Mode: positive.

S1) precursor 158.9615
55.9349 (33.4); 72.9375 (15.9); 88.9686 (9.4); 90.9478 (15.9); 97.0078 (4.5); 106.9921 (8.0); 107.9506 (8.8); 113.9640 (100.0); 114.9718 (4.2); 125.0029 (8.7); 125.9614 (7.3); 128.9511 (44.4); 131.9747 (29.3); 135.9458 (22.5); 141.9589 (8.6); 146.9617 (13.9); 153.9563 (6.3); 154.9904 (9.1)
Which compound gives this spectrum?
Likely inorganic or metal-containing ion. Retention 641 s.

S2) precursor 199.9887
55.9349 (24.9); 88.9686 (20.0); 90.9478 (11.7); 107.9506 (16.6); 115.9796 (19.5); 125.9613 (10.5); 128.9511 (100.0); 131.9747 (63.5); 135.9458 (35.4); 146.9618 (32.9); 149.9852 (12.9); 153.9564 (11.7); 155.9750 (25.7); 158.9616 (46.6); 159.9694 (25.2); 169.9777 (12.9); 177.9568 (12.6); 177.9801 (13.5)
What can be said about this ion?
Likely inorganic or metal-containing ion. Retention 642 s.

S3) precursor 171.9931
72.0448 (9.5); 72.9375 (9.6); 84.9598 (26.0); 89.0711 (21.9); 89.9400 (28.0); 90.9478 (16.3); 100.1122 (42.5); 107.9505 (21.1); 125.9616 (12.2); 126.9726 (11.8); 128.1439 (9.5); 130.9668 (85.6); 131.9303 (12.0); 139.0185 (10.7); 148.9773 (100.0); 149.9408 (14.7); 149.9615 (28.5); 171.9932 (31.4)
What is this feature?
Likely inorganic or metal-containing ion. Retention 638 s.

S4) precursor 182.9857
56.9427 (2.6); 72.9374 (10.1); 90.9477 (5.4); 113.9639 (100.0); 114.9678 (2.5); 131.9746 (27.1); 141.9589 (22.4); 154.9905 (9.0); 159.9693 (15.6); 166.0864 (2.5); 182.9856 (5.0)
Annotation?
Likely inorganic or metal-containing ion. Retention 643 s.

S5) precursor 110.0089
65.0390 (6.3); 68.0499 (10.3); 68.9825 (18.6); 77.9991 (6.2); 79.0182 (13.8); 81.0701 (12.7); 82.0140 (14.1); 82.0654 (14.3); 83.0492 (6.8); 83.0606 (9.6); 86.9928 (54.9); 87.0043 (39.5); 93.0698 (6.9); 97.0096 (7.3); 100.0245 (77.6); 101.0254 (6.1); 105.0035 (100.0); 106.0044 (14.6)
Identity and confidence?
Probably not a sample metabolite as such: magnesium adduct ion, MgC3H4NO2+. Retention 650 s.

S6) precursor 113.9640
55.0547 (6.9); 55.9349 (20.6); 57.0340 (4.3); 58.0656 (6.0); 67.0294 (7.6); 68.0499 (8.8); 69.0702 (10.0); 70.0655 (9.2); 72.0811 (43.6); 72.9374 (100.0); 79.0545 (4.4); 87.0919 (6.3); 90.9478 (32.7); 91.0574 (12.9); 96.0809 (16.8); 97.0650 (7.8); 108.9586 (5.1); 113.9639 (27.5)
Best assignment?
Probably not a sample metabolite as such: iron adduct ion, FeC2H4NO+. This scan alone may not settle the call. Retention 648 s.

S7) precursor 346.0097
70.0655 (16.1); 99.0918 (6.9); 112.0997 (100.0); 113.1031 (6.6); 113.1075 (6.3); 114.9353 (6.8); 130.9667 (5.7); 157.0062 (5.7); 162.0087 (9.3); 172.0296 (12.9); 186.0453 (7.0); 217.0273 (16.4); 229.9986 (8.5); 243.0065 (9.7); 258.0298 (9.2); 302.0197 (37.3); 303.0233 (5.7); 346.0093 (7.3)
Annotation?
Losses from the precursor: CO2 to 302.0197. Fragments with one fitting formula: 113.1075 C6H13N2+, 99.0918 C5H11N2+, 70.0655 C4H8N+. Commonly read as 70.0655 (proline immonium), though other structures fit. Retention 644 s.

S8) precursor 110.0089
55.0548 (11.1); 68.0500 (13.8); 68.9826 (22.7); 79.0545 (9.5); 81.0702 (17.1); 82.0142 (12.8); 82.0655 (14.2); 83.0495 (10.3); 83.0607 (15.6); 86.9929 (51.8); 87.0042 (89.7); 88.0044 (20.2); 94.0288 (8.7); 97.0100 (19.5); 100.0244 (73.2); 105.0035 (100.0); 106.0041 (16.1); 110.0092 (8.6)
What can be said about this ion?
Probably not a sample metabolite as such: magnesium adduct ion, MgC3H4NO2+. Retention 640 s.

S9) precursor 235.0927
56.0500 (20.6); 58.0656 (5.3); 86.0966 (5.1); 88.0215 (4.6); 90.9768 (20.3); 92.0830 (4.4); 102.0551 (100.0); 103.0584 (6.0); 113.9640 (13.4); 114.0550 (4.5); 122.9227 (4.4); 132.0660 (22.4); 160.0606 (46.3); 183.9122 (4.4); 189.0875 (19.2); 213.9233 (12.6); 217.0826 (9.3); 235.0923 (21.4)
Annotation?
Assigned ions: 160.0606 C6H10NO4+, 132.0660 C5H10NO3+, 102.0551 C4H8NO2+. [M+H]+ of C8H14N2O6, probably Ethylenediaminetriacetic acid, O=C(O)CNCCN(CC(=O)O)CC(=O)O. Class: Carboxylic acids and derivatives. Retention 642 s.
Ranked candidates for C8H14N2O6 [M+H]+: 0.73 Ethylenediaminetriacetic acid, O=C(O)CNCCN(CC(=O)O)CC(=O)O; 0.27 none of these

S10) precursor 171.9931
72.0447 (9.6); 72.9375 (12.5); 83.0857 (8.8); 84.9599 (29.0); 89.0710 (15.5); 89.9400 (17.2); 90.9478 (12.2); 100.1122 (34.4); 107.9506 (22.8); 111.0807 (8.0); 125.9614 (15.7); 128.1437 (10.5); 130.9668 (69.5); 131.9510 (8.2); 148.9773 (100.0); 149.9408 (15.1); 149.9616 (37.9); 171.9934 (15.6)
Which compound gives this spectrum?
Likely inorganic or metal-containing ion. Retention 652 s.

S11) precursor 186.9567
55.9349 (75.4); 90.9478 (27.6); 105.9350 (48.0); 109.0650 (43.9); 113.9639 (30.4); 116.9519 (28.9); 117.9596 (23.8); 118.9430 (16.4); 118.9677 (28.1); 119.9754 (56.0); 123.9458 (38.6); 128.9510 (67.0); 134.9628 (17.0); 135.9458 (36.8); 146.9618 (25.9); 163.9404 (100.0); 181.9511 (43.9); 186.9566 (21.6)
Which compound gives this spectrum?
Likely inorganic or metal-containing ion. Retention 640 s.

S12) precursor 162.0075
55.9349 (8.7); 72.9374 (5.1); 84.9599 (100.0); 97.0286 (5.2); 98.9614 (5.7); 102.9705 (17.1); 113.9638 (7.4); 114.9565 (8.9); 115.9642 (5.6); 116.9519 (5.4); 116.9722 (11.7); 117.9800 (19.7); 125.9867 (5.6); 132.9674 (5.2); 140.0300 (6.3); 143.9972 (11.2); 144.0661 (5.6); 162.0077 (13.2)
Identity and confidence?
Likely inorganic or metal-containing ion. Retention 643 s.

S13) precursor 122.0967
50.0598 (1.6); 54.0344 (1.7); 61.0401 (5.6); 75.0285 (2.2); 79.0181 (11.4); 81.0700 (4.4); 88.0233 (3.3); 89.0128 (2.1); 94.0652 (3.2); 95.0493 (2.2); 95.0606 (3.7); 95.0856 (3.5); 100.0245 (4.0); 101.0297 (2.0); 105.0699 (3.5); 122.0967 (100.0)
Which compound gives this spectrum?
Ion formula C8H12N+; adduct and structure open. This scan alone may not settle the call. Retention 632 s.

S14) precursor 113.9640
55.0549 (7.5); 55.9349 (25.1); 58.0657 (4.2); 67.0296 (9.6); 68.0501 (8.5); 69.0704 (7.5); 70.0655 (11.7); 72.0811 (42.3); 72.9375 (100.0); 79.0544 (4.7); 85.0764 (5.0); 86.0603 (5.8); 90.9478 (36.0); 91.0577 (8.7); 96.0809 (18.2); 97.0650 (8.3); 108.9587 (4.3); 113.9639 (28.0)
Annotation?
Probably not a sample metabolite as such: iron adduct ion, FeC2H4NO+. This scan alone may not settle the call. Retention 638 s.

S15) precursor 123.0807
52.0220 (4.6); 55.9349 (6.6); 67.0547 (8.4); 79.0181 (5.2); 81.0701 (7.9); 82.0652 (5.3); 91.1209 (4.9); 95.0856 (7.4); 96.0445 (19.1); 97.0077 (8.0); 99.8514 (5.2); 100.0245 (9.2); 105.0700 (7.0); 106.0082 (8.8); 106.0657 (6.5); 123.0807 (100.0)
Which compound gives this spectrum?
Main product ions: 105.0700 C8H9+, 95.0856 C7H11+, 81.0701 C6H9+, 67.0547 C5H7+. Ion C8H11O+, likely [M+H]+ of C8H10O; structure open. Retention 643 s.

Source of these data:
Sample origin: Rattus norvegicus
Acquired on: Q Exactive
Run details: sex: male
Dataset: Nicotine Feeding Response Metabolomics
MassIVE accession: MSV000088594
